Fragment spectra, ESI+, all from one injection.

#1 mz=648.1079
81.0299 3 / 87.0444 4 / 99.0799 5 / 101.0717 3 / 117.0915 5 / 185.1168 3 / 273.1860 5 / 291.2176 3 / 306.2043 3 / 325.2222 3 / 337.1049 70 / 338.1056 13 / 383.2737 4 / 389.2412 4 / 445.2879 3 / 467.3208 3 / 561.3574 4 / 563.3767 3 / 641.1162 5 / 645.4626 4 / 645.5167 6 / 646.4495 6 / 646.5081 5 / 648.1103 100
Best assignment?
Low-mass fragments fit 117.0915 C6H13O2+, 87.0444 C4H7O2+. tR 581 s.

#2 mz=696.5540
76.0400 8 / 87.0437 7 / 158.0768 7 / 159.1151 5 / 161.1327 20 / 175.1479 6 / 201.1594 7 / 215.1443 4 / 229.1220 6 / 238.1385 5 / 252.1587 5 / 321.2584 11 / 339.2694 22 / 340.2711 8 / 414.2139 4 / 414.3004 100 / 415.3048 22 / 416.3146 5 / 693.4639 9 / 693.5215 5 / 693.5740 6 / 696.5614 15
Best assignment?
Tentative composition C44H74NO5+. (p = 0.81). tR 579 s.
Assigned peaks: 76.0400 C2H6NO2+ | 87.0437 C4H7O2+ | 161.1327 C12H17+ | 175.1479 C13H19+ | 229.1220 C15H17O2+ | 252.1587 C14H22NO3+ | 321.2584 C24H33+ | 339.2694 C24H35O+ | 414.3004 C26H40NO3+ | 416.3146 C26H42NO3+ | 696.5614 C44H74NO5+ precursor

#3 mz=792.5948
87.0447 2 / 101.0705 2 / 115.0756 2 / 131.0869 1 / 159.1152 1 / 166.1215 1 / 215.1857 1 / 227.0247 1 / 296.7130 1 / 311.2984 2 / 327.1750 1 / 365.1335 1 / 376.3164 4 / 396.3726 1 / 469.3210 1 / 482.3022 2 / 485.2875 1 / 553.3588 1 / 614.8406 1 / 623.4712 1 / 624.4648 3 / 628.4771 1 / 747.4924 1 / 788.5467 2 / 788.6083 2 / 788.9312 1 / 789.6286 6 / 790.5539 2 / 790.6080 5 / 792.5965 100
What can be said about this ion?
Tentative composition C44H83NNaO9+. Another ion of the same compound would help confirm this. tR 579 s.

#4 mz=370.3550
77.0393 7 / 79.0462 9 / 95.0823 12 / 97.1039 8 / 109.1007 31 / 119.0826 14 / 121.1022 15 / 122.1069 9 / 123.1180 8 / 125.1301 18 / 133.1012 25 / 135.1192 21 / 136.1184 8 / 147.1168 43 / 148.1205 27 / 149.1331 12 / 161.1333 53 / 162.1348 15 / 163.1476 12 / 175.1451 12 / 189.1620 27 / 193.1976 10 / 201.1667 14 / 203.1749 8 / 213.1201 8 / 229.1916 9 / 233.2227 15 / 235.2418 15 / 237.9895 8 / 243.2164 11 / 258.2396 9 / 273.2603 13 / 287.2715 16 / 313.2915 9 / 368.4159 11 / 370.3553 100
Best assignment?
Tentative composition C27H45+. What was isolated is the M+1 isotope of that ion. tR 576 s.

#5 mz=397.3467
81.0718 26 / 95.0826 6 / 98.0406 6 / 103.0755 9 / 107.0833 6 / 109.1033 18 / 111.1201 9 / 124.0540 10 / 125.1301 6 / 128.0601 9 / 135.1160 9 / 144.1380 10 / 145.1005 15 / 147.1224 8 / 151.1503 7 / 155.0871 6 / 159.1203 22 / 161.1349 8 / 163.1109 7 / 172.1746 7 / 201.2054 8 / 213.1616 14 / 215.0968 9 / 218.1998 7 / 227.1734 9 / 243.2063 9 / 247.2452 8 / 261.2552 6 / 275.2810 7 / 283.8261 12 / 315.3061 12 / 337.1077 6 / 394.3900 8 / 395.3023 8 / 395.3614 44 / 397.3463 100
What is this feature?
Tentative composition C28H45O+. tR 563 s.

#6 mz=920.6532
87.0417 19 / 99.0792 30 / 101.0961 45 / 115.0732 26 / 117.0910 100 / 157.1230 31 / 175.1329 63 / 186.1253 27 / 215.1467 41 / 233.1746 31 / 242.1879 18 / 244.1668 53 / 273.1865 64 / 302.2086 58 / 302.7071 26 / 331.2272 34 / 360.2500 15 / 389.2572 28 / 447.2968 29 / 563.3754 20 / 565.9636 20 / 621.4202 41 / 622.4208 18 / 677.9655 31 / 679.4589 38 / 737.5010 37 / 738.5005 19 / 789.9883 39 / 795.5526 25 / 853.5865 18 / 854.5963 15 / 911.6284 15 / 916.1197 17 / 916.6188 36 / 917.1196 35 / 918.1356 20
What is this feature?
Low-mass fragments fit 117.0910 C6H13O2+, 101.0961 C6H13O+. tR 572 s.

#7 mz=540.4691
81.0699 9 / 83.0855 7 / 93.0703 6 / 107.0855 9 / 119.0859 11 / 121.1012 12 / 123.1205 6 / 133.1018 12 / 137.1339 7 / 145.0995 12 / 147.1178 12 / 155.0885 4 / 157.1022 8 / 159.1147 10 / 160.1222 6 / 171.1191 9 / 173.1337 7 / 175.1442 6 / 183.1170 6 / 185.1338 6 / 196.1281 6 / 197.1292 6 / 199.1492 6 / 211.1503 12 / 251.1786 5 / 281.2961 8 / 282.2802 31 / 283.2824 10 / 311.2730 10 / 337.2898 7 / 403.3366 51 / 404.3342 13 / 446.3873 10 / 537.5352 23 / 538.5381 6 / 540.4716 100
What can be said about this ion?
Low-mass fragments fit 133.1018 C10H13+, 121.1012 C9H13+, 119.0859 C9H11+, 107.0855 C8H11+, 93.0703 C7H9+, 83.0855 C6H11+, 81.0699 C6H9+. tR 567 s.

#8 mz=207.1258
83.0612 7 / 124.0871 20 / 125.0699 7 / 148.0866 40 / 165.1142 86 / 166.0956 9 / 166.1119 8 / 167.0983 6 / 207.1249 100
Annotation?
Losses from the precursor: C2H2O to 165.1142. Low-mass fragments fit 124.0871 C6H10N3+. tR 575 s.

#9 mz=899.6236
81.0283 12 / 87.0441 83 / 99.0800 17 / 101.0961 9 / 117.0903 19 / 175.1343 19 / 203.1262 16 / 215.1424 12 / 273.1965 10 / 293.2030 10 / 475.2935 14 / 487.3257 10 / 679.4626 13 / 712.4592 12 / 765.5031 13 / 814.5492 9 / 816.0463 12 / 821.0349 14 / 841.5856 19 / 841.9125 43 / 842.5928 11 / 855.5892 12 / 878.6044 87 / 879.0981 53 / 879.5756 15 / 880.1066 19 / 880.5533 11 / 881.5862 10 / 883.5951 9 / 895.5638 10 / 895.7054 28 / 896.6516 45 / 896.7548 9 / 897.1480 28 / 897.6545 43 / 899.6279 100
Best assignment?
Low-mass fragments fit 101.0961 C6H13O+, 87.0441 C4H7O2+. tR 569 s.

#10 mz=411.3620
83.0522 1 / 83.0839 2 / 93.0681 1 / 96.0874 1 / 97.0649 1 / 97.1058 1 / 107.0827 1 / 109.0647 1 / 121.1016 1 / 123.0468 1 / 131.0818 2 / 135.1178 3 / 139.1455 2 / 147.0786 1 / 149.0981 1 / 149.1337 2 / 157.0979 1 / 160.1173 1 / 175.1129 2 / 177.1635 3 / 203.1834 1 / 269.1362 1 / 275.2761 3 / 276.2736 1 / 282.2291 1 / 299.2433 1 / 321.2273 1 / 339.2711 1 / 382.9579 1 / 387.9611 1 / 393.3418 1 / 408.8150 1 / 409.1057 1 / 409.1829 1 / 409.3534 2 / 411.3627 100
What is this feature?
Tentative composition C29H47O+. A better scan would help confirm this. tR 578 s.

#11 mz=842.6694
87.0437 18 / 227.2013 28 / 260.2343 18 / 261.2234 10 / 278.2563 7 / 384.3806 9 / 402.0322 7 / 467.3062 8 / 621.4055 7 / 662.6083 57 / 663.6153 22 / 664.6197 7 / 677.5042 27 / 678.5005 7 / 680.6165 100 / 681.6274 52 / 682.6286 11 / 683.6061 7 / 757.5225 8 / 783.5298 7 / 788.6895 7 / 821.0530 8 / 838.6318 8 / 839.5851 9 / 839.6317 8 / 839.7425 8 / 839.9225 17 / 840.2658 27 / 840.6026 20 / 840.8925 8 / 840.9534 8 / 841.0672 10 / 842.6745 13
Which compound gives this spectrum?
C48H92NO10+; most likely C48H91NO10 as [M+H]+. No structure assigned. Likely class: Sphingolipids. A better scan would help confirm this. (p = 0.82). tR 564 s.
Assigned peaks: 87.0437 C4H7O2+ | 227.2013 C14H27O2+ | 662.6083 C42H80NO4+ | 680.6165 C42H82NO5+ | 842.6745 C48H92NO10+ precursor

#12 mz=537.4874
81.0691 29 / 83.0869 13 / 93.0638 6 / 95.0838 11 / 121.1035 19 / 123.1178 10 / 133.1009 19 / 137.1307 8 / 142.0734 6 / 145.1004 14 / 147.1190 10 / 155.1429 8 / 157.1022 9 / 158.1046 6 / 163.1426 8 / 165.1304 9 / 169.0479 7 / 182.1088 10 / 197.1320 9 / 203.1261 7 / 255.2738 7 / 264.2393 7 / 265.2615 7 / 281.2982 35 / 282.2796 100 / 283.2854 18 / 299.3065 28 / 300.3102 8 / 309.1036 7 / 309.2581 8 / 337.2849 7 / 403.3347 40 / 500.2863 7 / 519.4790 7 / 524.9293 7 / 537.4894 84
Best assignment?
Low-mass fragments fit 155.1429 C10H19O+, 133.1009 C10H13+. tR 564 s.

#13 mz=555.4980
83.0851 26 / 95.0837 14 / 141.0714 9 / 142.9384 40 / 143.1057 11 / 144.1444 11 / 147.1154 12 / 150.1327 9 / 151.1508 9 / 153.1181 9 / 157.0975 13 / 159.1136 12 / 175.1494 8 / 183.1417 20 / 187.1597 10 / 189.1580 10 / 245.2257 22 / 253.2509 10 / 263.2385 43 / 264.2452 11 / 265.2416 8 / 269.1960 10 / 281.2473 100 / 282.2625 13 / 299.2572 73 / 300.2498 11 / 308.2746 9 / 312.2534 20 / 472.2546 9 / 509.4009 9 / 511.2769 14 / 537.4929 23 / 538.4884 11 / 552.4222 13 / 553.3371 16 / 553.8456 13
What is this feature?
Tentative composition C34H67O5+. tR 575 s.

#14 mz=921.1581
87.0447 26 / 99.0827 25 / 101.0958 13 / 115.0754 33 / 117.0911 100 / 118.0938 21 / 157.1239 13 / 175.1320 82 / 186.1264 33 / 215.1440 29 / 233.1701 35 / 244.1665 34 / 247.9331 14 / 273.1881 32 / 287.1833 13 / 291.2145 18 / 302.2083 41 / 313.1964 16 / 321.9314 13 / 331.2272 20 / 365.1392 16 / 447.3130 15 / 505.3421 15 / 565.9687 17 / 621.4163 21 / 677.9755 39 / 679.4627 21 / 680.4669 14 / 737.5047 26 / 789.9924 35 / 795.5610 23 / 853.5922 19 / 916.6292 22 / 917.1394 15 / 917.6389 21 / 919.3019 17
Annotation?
Low-mass fragments fit 117.0911 C6H13O2+, 115.0754 C6H11O2+, 101.0958 C6H13O+, 87.0447 C4H7O2+. tR 571 s.

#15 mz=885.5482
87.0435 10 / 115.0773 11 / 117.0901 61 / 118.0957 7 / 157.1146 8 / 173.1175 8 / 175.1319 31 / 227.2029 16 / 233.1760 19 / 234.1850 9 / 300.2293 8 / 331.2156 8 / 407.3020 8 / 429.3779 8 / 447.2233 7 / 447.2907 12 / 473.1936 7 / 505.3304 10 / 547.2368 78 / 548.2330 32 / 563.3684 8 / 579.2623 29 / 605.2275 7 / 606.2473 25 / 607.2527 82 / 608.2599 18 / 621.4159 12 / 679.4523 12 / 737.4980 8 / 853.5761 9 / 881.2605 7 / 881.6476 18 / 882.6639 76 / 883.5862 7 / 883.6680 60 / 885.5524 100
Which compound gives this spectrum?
C55H73N4O6+; most likely C55H72N4O6 as [M+H]+. No structure assigned. (p = 0.76). tR 563 s.
Possible structures for C55H72N4O6 [M+H]+ (probability): 30% Pheophytin-b, C=Cc1c(C)c2cc3nc(c4c5[nH]c(cc6nc(cc1[nH]2)C(C=O)=C6CC)c(C)c5C(=O)C4C(=O)OC)C(CCC(=O)OCC=C(C)CCCC(C)CCCC(C)CCCC(C)C)C3C | 4% C=CC1=C(C)C2=NC1=CC1=NC(=CC3=NC4=C(C5=NC(=C2)C(C)C5CCC(=O)OCC=C(C)CCCC(C)CCCC(C)CCCC(C)C)C(O)(C(=O)OC)C(=O)C4=C3C)C(CC)=C1C | 66% not listed
Assigned peaks: 87.0435 C4H7O2+ | 117.0901 C6H13O2+ | 173.1175 C9H17O3+ | 233.1760 C13H21N4+ | 234.1850 C15H24NO+ | 331.2156 C23H27N2+ | 407.3020 C22H39N4O3+ | 447.2233 C22H31N4O6+ | 447.2907 C30H39O3+ | 505.3304 C33H45O4+ | 547.2368 C35H33NO5+• | 563.3684 C43H47+ | 606.2473 C35H34N4O6+• | 607.2527 C35H35N4O6+ | 679.4523 C49H59O2+ | 737.4980 C46H65N4O4+ | 885.5524 C55H73N4O6+ precursor

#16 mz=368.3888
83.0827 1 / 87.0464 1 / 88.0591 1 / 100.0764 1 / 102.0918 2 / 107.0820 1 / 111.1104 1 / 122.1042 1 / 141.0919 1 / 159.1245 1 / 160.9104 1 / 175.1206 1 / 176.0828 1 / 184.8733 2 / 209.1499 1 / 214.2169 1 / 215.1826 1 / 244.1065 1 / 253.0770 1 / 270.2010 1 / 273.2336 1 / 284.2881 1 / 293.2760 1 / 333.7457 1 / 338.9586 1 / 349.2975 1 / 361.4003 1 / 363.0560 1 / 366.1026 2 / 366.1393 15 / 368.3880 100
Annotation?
Low-mass fragments fit 107.0820 C3H11N2O2+, 102.0918 C5H12NO+. tR 567 s.

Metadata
Sample origin: Homo sapiens
Acquired on: maXis
Preparation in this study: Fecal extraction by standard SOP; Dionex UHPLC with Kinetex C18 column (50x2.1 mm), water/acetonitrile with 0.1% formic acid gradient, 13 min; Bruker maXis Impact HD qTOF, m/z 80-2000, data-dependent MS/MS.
Study design: Stool samples from people who do or do not consume fermented foods were analysed by untargeted LC-MS/MS to find metabolites linked to fermented food consumption. Samples come from a 4-week longitudinal cohort.
Run details: material: feces
Data set: Danone fermentation study
